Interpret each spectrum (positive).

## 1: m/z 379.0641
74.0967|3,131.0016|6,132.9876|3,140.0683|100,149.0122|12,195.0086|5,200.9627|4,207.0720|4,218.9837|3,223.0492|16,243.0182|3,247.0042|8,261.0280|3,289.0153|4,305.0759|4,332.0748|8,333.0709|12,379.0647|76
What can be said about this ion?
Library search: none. Formula candidates: C9H17N4NaO9P+ (score 0.10, explains 89%). Eluted at 17 s.

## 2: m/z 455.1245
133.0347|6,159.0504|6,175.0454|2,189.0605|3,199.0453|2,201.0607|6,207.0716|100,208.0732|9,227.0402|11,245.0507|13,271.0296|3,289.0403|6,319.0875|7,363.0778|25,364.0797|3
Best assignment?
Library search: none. Formula candidates: C21H24N2NaO6S+ (score 0.19, explains 95%). Eluted at 18 s.

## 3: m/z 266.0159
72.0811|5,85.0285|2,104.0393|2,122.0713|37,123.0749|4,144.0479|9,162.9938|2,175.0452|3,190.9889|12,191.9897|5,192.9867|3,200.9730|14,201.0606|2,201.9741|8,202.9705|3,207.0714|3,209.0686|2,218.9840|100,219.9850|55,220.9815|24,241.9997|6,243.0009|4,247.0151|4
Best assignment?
Likely inorganic or metal-containing ion. Confidence 0.80. Eluted at 19 s.

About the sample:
Organism or sample type: Homo sapiens
Acquired on: Q Exactive
Study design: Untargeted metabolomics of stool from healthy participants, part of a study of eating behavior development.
Extract: ethanol-water (9:1)
Method: C18 RP-UHPLC, Q Exactive, positive mode
Clinical group: healthy
Material: stool
Data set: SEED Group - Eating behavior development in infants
Tags: Metabolomics
